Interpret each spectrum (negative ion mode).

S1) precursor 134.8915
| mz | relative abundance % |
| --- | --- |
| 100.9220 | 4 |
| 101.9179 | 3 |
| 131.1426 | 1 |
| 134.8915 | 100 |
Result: Likely inorganic or metal-containing ion. This scan alone may not settle the call. It comes off at 1091 s. Energy setting: 8.

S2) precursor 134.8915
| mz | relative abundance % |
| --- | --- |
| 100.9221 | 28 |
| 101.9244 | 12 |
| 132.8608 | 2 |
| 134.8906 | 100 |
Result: Likely inorganic or metal-containing ion. This scan alone may not settle the call. It comes off at 1082 s. Energy setting: 8.

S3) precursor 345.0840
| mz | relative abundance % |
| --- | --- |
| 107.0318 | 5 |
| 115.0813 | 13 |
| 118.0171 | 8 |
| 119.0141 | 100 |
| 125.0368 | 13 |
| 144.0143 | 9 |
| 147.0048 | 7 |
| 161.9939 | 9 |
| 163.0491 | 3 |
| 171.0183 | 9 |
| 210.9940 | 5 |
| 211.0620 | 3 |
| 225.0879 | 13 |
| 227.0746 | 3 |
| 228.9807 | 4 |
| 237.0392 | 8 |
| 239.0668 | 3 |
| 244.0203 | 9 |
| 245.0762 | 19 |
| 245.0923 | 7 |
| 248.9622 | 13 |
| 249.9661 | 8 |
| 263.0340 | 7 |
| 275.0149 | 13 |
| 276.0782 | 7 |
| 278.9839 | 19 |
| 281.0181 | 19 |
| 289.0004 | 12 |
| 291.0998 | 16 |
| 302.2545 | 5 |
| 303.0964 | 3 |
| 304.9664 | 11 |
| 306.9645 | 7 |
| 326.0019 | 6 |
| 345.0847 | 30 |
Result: Candidate ion formulas, none certain: C13H18N2O7P-, score 0.09. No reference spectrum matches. It comes off at 1146 s. Energy setting: 25.

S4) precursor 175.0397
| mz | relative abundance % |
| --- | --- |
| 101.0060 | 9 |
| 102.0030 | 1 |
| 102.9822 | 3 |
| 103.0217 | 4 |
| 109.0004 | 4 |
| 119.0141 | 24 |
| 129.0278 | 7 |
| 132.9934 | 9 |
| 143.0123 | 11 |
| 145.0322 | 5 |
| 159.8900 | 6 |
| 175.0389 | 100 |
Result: Reads as calcium adduct ion (CaC4H11N2O3-). It comes off at 1073 s. Energy setting: 12.

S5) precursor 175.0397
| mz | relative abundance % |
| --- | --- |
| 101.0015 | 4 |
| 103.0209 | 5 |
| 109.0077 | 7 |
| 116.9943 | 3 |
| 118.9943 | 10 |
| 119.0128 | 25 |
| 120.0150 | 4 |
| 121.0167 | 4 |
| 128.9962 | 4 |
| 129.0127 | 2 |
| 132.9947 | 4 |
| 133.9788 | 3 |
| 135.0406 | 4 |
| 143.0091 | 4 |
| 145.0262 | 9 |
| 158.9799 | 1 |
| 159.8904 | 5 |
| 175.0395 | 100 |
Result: Tentative composition C10H7O3-. This scan alone may not settle the call. It comes off at 1040 s. Energy setting: 12.

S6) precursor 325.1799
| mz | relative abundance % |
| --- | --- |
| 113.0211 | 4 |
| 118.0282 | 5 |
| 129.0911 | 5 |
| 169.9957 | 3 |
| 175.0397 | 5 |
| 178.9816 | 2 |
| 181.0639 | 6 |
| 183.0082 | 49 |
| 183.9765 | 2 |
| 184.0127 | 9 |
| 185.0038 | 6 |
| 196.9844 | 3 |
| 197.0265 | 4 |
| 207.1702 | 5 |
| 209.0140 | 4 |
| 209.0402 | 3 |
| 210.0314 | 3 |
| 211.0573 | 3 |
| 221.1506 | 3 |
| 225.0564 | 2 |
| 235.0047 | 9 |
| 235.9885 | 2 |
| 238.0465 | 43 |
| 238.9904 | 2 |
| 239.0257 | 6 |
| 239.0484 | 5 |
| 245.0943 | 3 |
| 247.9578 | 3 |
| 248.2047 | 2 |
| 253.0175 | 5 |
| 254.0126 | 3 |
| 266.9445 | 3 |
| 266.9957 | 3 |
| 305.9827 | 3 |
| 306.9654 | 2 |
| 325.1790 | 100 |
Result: Tentative composition C21H25O3-. This scan alone may not settle the call. It comes off at 1050 s. Energy setting: 24.

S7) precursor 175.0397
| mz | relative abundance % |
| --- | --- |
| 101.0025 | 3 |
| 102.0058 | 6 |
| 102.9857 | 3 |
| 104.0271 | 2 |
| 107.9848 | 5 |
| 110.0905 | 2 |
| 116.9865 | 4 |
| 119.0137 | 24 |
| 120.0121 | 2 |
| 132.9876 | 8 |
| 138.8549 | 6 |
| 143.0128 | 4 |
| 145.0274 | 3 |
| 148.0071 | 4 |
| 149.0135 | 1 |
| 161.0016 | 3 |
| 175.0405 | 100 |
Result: Reads as calcium adduct ion (CaC4H11N2O3-). This scan alone may not settle the call. It comes off at 1140 s. Energy setting: 12.

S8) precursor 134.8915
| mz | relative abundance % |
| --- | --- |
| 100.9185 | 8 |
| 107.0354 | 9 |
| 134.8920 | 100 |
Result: Likely inorganic or metal-containing ion. This scan alone may not settle the call. It comes off at 1053 s. Energy setting: 8.

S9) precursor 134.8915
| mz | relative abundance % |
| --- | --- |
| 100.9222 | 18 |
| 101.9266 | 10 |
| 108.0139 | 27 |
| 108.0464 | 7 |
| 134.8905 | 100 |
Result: Likely inorganic or metal-containing ion. This scan alone may not settle the call. It comes off at 1019 s. Energy setting: 8.

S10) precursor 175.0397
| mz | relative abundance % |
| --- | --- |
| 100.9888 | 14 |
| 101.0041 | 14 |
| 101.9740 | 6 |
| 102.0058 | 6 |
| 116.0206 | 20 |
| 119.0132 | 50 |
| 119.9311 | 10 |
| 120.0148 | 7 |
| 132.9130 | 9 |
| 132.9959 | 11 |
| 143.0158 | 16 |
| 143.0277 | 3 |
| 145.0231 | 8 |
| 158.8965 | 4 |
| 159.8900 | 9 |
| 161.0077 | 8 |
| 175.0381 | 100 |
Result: Reads as calcium adduct ion (CaC4H11N2O3-). This scan alone may not settle the call. It comes off at 1124 s. Energy setting: 12.

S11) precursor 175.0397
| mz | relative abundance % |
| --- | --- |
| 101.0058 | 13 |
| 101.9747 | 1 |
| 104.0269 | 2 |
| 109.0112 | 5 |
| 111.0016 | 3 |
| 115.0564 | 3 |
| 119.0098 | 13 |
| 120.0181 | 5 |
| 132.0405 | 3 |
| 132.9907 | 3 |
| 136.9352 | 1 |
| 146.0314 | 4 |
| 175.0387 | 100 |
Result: Tentative composition C10H7O3-. This scan alone may not settle the call. It comes off at 1018 s. Energy setting: 12.

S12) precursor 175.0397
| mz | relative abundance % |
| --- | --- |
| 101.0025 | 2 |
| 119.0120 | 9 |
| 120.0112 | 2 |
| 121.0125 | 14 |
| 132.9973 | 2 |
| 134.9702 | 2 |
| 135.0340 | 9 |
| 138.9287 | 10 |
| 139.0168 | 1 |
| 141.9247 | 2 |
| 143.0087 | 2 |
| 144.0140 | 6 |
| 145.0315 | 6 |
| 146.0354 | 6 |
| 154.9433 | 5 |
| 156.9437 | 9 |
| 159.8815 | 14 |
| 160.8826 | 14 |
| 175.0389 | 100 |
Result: Tentative composition C10H7O3-. This scan alone may not settle the call. It comes off at 1061 s. Energy setting: 12.

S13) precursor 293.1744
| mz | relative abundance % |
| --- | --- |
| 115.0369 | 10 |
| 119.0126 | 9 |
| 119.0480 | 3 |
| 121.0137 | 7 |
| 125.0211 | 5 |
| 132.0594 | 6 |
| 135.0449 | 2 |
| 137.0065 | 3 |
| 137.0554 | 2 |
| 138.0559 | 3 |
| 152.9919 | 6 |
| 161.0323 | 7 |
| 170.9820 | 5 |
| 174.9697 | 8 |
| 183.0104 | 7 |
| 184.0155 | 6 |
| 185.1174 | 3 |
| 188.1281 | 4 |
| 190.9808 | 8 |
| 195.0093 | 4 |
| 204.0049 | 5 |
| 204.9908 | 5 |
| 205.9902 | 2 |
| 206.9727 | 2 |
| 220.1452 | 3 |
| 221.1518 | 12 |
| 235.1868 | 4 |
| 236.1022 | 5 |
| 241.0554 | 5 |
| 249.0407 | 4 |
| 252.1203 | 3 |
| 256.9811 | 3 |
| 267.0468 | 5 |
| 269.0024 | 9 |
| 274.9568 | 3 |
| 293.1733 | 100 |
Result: Tentative composition C17H25O4-. It comes off at 1045 s. Energy setting: 21.

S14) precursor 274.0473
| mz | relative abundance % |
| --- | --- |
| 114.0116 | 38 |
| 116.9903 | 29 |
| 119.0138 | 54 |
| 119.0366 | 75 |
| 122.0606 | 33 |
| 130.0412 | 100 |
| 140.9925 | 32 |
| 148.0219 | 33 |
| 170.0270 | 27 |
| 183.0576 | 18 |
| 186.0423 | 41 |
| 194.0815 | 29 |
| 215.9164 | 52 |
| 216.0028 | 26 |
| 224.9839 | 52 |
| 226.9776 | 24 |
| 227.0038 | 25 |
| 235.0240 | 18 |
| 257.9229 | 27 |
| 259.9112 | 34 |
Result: Mass differences fit HPO3 to 194.0815. Low-mass fragments fit 122.0606 C7H8NO-. Formula: undetermined. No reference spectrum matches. It comes off at 1093 s. Energy setting: 19.

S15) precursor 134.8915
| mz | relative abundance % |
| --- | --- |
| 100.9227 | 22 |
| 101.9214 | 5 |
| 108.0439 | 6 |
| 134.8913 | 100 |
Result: Likely inorganic or metal-containing ion. This scan alone may not settle the call. It comes off at 1064 s. Energy setting: 8.

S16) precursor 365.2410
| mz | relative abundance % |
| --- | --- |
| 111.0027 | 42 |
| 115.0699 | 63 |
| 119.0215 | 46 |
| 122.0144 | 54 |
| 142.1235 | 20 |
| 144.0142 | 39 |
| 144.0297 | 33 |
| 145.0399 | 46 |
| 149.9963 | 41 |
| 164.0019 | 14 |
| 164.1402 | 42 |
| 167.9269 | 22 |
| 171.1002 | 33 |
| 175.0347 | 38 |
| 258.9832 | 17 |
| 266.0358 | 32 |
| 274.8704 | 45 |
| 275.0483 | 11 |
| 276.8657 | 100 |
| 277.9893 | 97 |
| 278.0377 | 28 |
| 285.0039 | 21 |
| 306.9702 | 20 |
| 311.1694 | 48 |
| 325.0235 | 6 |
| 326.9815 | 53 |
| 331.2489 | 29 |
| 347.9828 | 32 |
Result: Low-mass fragments fit 144.0297 C5H6NO4-, 142.1235 C8H16NO-. Formula: undetermined. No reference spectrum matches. It comes off at 1085 s. Energy setting: 27.

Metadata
Organism or sample type: Homo sapiens
MS platform: Agilent 6550 QTOF
Preparation in this study: Chloroform-methanol (2:1) extraction split into aqueous and organic fractions, reconstituted in methanol-water with reserpine internal standard; HILIC and RPLC on Agilent 6550 Q-TOF, positive and negative ionization.
This injection: method: HILIC negative mode; material: follicular fluid; clinical group: unexplained infertility; sample source: Follicular fluid; fertility status: UI
Project: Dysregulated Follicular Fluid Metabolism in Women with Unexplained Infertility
